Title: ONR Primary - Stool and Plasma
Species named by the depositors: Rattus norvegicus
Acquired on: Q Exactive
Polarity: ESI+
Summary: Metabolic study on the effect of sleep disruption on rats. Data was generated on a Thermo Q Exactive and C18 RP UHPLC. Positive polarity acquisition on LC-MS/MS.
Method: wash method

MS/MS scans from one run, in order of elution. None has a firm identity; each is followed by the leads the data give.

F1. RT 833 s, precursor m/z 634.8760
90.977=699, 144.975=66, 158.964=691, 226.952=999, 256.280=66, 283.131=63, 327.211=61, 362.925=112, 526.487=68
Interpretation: Reads as inorganic or metal-containing ion.

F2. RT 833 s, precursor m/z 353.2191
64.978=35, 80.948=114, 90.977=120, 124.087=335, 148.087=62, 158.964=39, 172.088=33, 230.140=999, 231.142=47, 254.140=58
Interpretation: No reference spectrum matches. No formula scored well.

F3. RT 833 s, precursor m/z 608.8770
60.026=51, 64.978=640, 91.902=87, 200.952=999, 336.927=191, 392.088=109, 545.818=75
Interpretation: Reads as inorganic or metal-containing ion.

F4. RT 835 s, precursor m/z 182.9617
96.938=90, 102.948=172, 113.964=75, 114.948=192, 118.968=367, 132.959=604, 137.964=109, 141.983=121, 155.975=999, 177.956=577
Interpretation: Reads as inorganic or metal-containing ion.

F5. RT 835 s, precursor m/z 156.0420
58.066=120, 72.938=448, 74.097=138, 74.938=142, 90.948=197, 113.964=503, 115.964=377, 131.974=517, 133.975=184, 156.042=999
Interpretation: Reads as inorganic or metal-containing ion. A better scan would help confirm this.

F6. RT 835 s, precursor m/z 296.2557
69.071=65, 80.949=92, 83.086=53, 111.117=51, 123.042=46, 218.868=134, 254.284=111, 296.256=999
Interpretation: Composition C16H35NNaO2+; not identified further. Another ion of the same compound would help confirm this.

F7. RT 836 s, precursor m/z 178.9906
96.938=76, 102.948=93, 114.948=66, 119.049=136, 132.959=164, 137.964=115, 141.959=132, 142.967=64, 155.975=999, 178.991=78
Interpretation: Reads as inorganic or metal-containing ion.

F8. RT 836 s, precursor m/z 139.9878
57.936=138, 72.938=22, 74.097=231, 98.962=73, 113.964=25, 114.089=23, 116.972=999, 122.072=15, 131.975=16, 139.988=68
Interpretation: Reads as nickel adduct ion (NiC4H6N2+).

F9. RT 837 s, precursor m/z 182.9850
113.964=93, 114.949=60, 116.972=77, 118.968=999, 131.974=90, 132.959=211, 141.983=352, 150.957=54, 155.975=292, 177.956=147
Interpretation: Reads as inorganic or metal-containing ion.

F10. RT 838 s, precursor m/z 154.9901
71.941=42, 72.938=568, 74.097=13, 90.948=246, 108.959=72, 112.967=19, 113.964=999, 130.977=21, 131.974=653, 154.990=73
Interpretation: Reads as inorganic or metal-containing ion.

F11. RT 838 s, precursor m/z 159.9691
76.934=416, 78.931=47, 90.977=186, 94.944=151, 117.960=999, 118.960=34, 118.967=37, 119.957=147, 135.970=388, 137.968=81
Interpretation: Reads as inorganic or metal-containing ion.

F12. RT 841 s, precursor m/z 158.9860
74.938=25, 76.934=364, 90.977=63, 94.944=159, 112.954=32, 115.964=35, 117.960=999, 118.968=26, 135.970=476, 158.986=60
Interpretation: Reads as inorganic or metal-containing ion.

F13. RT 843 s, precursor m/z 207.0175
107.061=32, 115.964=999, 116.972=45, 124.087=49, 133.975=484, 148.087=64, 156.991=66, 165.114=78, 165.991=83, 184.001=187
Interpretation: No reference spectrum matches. No formula scored well.

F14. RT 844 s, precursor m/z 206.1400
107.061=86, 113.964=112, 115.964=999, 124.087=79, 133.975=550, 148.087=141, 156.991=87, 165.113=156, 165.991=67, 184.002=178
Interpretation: Ion formula probably C10H16N5+. Another ion of the same compound would help confirm this. Some main peaks are unassigned, so the spectrum may be mixed.

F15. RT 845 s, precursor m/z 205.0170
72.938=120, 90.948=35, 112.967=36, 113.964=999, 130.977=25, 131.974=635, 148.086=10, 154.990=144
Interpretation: Reads as inorganic or metal-containing ion.

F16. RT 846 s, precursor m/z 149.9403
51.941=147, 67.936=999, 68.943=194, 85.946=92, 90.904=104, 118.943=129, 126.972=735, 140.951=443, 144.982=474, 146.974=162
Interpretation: Reads as inorganic or metal-containing ion.

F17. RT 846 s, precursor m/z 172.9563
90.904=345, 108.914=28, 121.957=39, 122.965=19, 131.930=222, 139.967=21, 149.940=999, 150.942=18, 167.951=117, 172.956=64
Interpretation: Reads as inorganic or metal-containing ion.

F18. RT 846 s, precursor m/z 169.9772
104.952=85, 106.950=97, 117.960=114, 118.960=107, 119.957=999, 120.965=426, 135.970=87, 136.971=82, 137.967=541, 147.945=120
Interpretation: Reads as inorganic or metal-containing ion.

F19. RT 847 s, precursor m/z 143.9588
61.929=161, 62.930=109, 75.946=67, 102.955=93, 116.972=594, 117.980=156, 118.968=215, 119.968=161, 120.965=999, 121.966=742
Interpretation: Reads as inorganic or metal-containing ion.

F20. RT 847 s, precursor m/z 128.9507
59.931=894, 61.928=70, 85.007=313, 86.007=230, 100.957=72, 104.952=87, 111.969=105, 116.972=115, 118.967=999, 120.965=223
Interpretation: Reads as inorganic or metal-containing ion.

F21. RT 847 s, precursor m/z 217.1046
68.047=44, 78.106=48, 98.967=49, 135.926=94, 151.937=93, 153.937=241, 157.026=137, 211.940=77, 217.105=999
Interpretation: Reads as inorganic or metal-containing ion. A better scan would help confirm this.

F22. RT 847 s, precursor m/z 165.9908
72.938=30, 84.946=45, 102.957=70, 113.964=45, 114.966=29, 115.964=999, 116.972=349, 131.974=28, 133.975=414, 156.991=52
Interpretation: Reads as inorganic or metal-containing ion.

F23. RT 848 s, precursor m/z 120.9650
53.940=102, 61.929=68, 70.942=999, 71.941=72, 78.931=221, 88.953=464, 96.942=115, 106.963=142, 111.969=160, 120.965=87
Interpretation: Reads as inorganic or metal-containing ion.

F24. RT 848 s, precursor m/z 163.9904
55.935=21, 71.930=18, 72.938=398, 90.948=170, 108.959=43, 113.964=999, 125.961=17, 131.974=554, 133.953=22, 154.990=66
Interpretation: Reads as inorganic or metal-containing ion.

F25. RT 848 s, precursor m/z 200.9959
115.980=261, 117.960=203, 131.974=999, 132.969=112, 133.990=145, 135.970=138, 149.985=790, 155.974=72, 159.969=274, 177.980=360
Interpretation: Reads as inorganic or metal-containing ion.

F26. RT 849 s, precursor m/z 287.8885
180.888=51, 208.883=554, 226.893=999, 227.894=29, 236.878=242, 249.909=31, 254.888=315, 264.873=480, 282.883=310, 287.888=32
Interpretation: Reads as inorganic or metal-containing ion.

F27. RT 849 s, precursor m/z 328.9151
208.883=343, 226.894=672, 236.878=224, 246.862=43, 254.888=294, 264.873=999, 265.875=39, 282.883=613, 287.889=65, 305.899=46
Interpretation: Reads as inorganic or metal-containing ion.

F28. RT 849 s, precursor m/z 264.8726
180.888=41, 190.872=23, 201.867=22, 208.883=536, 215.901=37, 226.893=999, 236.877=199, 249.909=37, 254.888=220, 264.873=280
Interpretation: Reads as inorganic or metal-containing ion.

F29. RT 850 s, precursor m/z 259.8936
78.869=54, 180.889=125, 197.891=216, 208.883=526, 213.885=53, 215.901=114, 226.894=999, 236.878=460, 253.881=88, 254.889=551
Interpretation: Reads as inorganic or metal-containing ion.

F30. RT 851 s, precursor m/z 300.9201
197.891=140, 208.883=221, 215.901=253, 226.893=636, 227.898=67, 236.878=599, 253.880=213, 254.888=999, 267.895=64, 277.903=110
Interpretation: Reads as inorganic or metal-containing ion.
